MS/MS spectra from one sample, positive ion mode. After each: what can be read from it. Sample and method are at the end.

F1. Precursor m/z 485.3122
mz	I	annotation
485.3083	1277	C27H41N4O4+ (precursor)
114.1279	9999	C7H16N+
72.0814	120
-> Best ion formula, uncertain: C27H41N4O4+. Likely class: Carboxylic acids and derivatives. (p = 0.53). RT = 287 s.
Possible structures for C27H40N4O4 [M+H]+ (probability): 9% CCC(C)C1NC(=O)C2C(CCN2C(=O)C(CC(C)C)N(C)C)Oc2ccc(cc2)C=CNC1=O; 8% CC(C)CC(C(=O)NC1C(=O)N2CCCC2C(=O)NC=Cc2ccc(cc2)OC1C(C)C)N(C)C; 7% CCC(C)C1NC(=O)C2C(CCN2C(=O)C(C(C)CC)N(C)C)Oc2ccc(cc2)C=CNC1=O; 76% not listed

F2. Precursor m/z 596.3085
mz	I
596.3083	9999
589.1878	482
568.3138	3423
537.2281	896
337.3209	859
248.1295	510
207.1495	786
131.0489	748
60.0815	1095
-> Best ion formula, uncertain: C27H48NO13+. The selected precursor is its M+2 isotope peak. RT = 283 s

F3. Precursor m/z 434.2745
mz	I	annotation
309.1181	393
273.0956	411
255.0867	546
227.1641	1575	C13H23O3+
217.0860	159
209.1534	5146	C13H21O2+
191.1429	890	C13H19O+
175.0752	315
165.0757	153
164.0916	1344	C6H14NO4+
153.0913	160
149.0961	368
147.0651	4899	C6H11O4+
146.0814	230
145.0497	551	C6H9O4+
133.0647	397
129.0547	9667	C6H9O3+
127.0391	682	C6H7O3+
125.0962	544	C8H13O+
111.0443	630	C6H7O2+
103.0393	251
97.0287	561	C5H5O2+
91.0547	1675	C7H7+
87.0447	181
85.0289	9999	C4H5O2+
83.0496	566	C5H7O+
75.0446	520	C3H7O2+
71.0498	4304	C4H7O+
-> Ion C21H40NO8+, likely [M+NH4]+ of C21H36O8; structure open. This scan alone may not settle the call. (p = 0.83). RT = 234 s

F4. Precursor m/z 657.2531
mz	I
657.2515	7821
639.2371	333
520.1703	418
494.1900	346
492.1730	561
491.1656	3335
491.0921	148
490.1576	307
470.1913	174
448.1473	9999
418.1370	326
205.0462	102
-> Best ion formula, uncertain: C32H42NaO13+. This scan alone may not settle the call. RT = 298 s

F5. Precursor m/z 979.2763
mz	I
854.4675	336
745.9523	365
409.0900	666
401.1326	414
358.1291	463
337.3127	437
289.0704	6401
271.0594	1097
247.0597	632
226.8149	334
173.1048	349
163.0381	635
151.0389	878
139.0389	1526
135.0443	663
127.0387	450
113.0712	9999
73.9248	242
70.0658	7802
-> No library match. No confident formula. Low-mass fragments fit 113.0712 C5H9N2O+, 70.0658 C4H8N+. Often a marker: 70.0658 (proline immonium); isomers are possible. RT = 258 s

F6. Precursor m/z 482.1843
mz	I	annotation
343.1551	448	C20H23O5+
337.3026	409
331.1530	3733	C19H23O5+
325.1434	398
313.1432	3098	C19H21O4+
311.1272	2656	C19H19O4+
299.1276	720	C18H19O4+
297.1117	615	C18H17O4+
287.1274	5078	C17H19O4+
285.1123	895	C17H17O4+
281.1181	471	C18H17O3+
255.1001	674
249.0893	437
219.1001	806
207.1015	9999	C12H15O3+
193.0317	1089	C10H9O2S+
189.0908	4870	C12H13O2+
181.0856	2370	C10H13O3+
179.0700	1003	C10H11O3+
175.0750	612	C11H11O2+
163.0752	4919	C10H11O2+
162.0671	677
161.0597	4221	C10H9O2+
151.0754	4116	C9H11O2+
149.0595	556	C9H9O2+
147.0442	932	C9H7O2+
137.0597	5551	C8H9O2+
131.0494	404	C9H7O+
-> Best ion formula, uncertain: C23H32NO8S+. (p = 0.83). RT = 247 s

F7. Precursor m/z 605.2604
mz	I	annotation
605.2568	1172	C32H37N4O8+ (precursor)
468.1769	9999	C24H26N3O7+
450.1648	831	C24H24N3O6+
425.1729	1521	C23H25N2O6+
407.1584	485
397.1742	679
301.1192	790	C16H17N2O4+
287.1025	422	C15H15N2O4+
177.9755	495
134.1635	437
74.0454	351
57.0002	348
-> Ion C32H37N4O8+, likely [M+H]+ of C32H36N4O8; structure open. (p = 0.80). RT = 265 s

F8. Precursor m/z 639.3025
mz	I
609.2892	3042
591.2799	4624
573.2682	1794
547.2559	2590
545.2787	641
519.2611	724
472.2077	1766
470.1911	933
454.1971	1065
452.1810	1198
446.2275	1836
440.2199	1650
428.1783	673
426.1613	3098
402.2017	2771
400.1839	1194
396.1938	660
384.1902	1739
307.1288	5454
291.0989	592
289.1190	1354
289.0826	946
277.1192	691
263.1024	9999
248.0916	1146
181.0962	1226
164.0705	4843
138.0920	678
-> Best ion formula, uncertain: C30H48NaO13+. This ion alone may not settle the call. RT = 295 s

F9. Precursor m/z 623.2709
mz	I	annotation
623.2711	1296	C32H39N4O9+ (precursor)
605.2596	6235	C32H37N4O8+ loss of H2O
587.2473	878
559.2529	1284
470.1926	1202	C24H28N3O7+
468.1764	6674	C24H26N3O7+
460.2072	2583	C23H30N3O7+
450.1656	966	C24H24N3O6+
442.1966	5078	C23H28N3O6+
440.1832	1016	C23H26N3O6+
438.2022	2254	C24H28N3O5+
425.1692	1106
424.1852	1075
420.1926	658	C24H26N3O4+
398.1698	871	C21H24N3O5+
333.1081	1147	C16H17N2O6+
307.1290	1579	C15H19N2O5+
305.1129	9999	C15H17N2O5+
301.1179	983	C16H17N2O4+
289.0818	1171	C14H13N2O5+
287.1029	800	C15H15N2O4+
272.0912	591	C15H14NO4+
263.1021	1316	C13H15N2O4+
261.0859	692	C13H13N2O4+
248.0908	1049
191.0815	1503	C10H11N2O2+
181.0968	2378	C9H13N2O2+
164.0705	5244	C9H10NO2+
-> Ion C32H39N4O9+, likely [M+H]+ of C32H38N4O9; structure open. (p = 0.75). RT = 273 s

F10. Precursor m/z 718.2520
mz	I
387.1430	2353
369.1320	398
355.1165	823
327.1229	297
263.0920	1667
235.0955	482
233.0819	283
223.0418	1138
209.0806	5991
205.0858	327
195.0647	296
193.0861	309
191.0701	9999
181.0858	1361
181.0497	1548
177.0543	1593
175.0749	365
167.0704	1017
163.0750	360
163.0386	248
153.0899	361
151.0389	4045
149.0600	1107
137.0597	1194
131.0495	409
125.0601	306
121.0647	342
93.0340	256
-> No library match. Candidate ion formulas, none certain: C38H40NO13+ 0.09; C29H45NNaO18+ 0.08. RT = 298 s

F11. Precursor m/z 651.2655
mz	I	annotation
651.2642	4133	C33H39N4O10+ (precursor)
635.3591	575
633.2523	698
621.2561	1532	C32H37N4O9+ loss of CH2O
496.1719	598	C25H26N3O8+
482.5717	454
456.2130	9999	C24H30N3O6+
426.2019	6957	C23H28N3O5+
382.2127	1763	C22H28N3O3+
342.8085	496
222.9942	507
181.2006	363
150.9594	385
138.0910	487	C8H12NO+
104.9917	361
-> Ion C33H39N4O10+, likely [M+H]+ of C33H38N4O10; structure open. This scan alone may not settle the call. (p = 0.84). RT = 287 s

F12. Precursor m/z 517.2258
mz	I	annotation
517.2250	9848	C22H38NaO12+ (precursor)
347.0949	4157	C12H20NaO10+
345.0788	9999	C12H18NaO10+
337.3250	1189
337.2914	935
233.9139	688
198.8161	609
54.0250	454
-> Best ion formula, uncertain: C22H38NaO12+. (p = 0.81). RT = 238 s

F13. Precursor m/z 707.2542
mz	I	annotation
411.1447	1443	C23H23O7+
401.1576	1877
385.1641	2409	C22H25O6+
383.1476	3564	C22H23O6+
371.1458	718
351.1216	1125	C21H19O5+
343.1187	731	C19H19O6+
331.1179	1684	C18H19O6+
330.1089	1955	C18H18O6+•
323.1262	588
321.3818	540
275.0909	823	C15H15O5+
259.0956	713	C15H15O4+
247.0963	851	C14H15O4+
235.0963	1083	C13H15O4+
231.1009	1483	C14H15O3+
217.0857	1870	C13H13O3+
205.0854	2744	C12H13O3+
193.0858	993	C11H13O3+
181.0863	685	C10H13O3+
167.0702	9999	C9H11O3+
145.0493	1357	C6H9O4+
127.0390	4714	C6H7O3+
109.0287	818	C6H5O2+
103.0394	1261	C4H7O3+
99.0444	754	C5H7O2+
85.0289	1316	C4H5O2+
81.0340	1632	C5H5O+
-> Best ion formula, uncertain: C34H43O16+. Likely class: Lignan glycosides. (p = 0.89). RT = 291 s.
Possible structures for C34H46O18 [M+H-2H2O]+ (probability): 26% Eleutheroside E, COc1cc(C2OCC3C(c4cc(OC)c(OC5OC(CO)C(O)C(O)C5O)c(OC)c4)OCC23)cc(OC)c1OC1OC(CO)C(O)C(O)C1O; 74% not listed

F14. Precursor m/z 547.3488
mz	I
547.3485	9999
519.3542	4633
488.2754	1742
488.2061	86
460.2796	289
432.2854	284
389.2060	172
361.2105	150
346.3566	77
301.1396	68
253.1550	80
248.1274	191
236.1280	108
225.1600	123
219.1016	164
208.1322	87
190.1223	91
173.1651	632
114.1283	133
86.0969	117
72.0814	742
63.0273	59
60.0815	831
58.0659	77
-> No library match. Candidate ion formulas, none certain: C29H47N4O6+ 0.14. Mass differences fit CO to 519.3542, C3H9N to 488.2754. Low-mass fragments fit 173.1651 C9H21N2O+, 72.0814 C4H10N+, 60.0815 C3H10N+. RT = 285 s

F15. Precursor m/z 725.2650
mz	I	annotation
401.1578	901	C22H25O7+
383.1487	1632	C22H23O6+
371.1495	281
351.1228	719	C21H19O5+
339.1244	308
331.1180	493	C18H19O6+
330.1089	2531	C18H18O6+•
315.0863	318
265.1070	1434	C14H17O5+
247.0972	925	C14H15O4+
235.0956	2250	C13H15O4+
219.1014	564	C13H15O3+
217.0857	2839	C13H13O3+
205.0859	9999	C12H13O3+
203.0700	537	C12H11O3+
193.0862	285
190.0623	727
187.0751	399
173.0595	1947	C11H9O2+
167.0700	4045	C9H11O3+
163.0599	1752	C6H11O5+
145.0493	2964	C6H9O4+
127.0390	3769	C6H7O3+
109.0288	292
103.0392	3137	C4H7O3+
97.0290	506	C5H5O2+
85.0288	2213	C4H5O2+
81.0340	383
-> Ion C34H45O17+, likely [M+H]+ of C34H44O17; structure open. Likely class: Lignan glycosides. (p = 0.78). RT = 291 s.
Possible structures (probability): 30% COc1cc(C2OCC3C(c4cc(OC)c(OC5OC(COC(=O)CC(C)(O)CC(=O)O)C(O)C(O)C5O)c(OC)c4)OCC23)cc(OC)c1O as [M+H]+; 13% Eleutheroside E, COc1cc(C2OCC3C(c4cc(OC)c(OC5OC(CO)C(O)C(O)C5O)c(OC)c4)OCC23)cc(OC)c1OC1OC(CO)C(O)C(O)C1O as [M+H-H2O]+; 57% not listed

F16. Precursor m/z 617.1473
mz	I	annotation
617.1484	7148	C27H30NaO15+ (precursor)
599.1370	9999	C27H28NaO14+ loss of H2O
581.1259	3693
563.1160	1594
527.1160	1604	C24H24NaO12+ loss of C3H6O3
509.1065	2658
497.1072	2766
479.0958	2016
467.0941	629	C22H20NaO10+
461.0830	665
449.0765	449
407.0767	599
361.7922	472
116.1463	526
79.9747	399
-> Likely Vicenin 2, O=c1cc(-c2ccc(O)cc2)oc2c(C3OC(CO)C(O)C(O)C3O)c(O)c(C3OC(CO)C(O)C(O)C3O)c(O)c12 (C27H30O15, [M+Na]+). Likely class: Flavonoids. (p = 0.83). RT = 228 s.
Possible structures for C27H30O15 [M+Na]+ (probability): 83% Vicenin 2, O=c1cc(-c2ccc(O)cc2)oc2c(C3OC(CO)C(O)C(O)C3O)c(O)c(C3OC(CO)C(O)C(O)C3O)c(O)c12; 4% O=c1c(-c2ccc(O)cc2)coc2c(C3OC(CO)C(O)C(O)C3O)c(O)c(C3OC(CO)C(O)C(O)C3O)c(O)c12; 13% not listed

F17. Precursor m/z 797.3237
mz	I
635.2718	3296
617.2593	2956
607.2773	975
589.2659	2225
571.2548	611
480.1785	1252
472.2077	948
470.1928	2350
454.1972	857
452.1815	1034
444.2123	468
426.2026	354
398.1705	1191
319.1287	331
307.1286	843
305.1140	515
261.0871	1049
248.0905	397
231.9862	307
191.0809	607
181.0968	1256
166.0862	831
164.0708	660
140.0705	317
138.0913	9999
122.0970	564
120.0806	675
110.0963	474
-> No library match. No confident formula. Mass differences fit C6H10O5 to 635.2718, C6H12O6 to 617.2593. Low-mass fragments fit 122.0970 C8H12N+, 120.0806 C8H10N+. RT = 272 s

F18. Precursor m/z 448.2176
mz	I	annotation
309.1182	181
285.1324	126
273.0976	104
255.0857	253
165.0761	124
164.0916	929	C6H14NO4+
163.0604	327
147.0651	2705	C6H11O4+
146.0811	193
145.0495	1241	C6H9O4+
129.0547	7704	C6H9O3+
127.0391	781	C6H7O3+
111.0443	571	C6H7O2+
105.0700	177
103.0391	136
97.0287	220
87.0445	157
85.0289	9999	C4H5O2+
83.0496	446	C5H7O+
75.0446	511	C3H7O2+
71.0498	4458	C4H7O+
57.0343	417	C3H5O+
-> [M+NH4]+ of C20H30O10; a weak lead is CC1OC(OC2C(O)C(CO)OC(OCCc3ccccc3)C2O)C(O)C(O)C1O or something close to it. Likely class: Organooxygen compounds. (p = 0.52). RT = 256 s.
Possible structures for C20H30O10 [M+NH4]+ (probability): 30% 2-Phenylethyl D-rutinoside, CC1OC(OCC2OC(OCCc3ccccc3)C(O)C(O)C2O)C(O)C(O)C1O; 5% CC1OC(OC2C(O)C(CO)OC(OCCc3ccccc3)C2O)C(O)C(O)C1O; 4% CC1OC(OC2C(OCCc3ccccc3)OC(CO)C(O)C2O)C(O)C(O)C1O; 61% not listed

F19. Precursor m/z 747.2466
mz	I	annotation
747.2459	9999	C34H44NaO17+ (precursor)
729.2354	123	C34H42NaO16+ loss of H2O
687.2277	447	C32H40NaO15+ loss of C2H4O2
685.2454	1548	C33H42NaO14+ loss of CH2O3
645.2161	161
603.2054	451
483.1478	134
453.1368	121	C19H26NaO11+
441.1526	323
440.1445	269	C22H25NaO8+•
421.1492	132
329.0839	2008	C12H18NaO9+
311.0746	82	C12H16NaO8+
267.0831	292	C11H16NaO6+
227.0526	61
185.0422	226	C6H10NaO5+
169.0466	68
-> [M+Na]+ of C34H44O17; a weak lead is COc1cc(C2OCC3C(c4cc(OC)c(OC5OC(COC(=O)CC(C)(O)CC(=O)O)C(O)C(O)C5O)c(OC)c4)OCC23)cc(OC)c1O or something close to it. Likely class: Lignan glycosides. (p = 0.52). RT = 290 s.
Possible structures for C34H44O17 [M+Na]+ (probability): 52% COc1cc(C2OCC3C(c4cc(OC)c(OC5OC(COC(=O)CC(C)(O)CC(=O)O)C(O)C(O)C5O)c(OC)c4)OCC23)cc(OC)c1O; 48% not listed

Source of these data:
Organism: Zamia pumila
Acquired on: Orbitrap Fusion
Setting: botanical garden, adult live plants
Material: leaf
Project: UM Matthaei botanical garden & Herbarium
Keywords: Plant peptides
Accession: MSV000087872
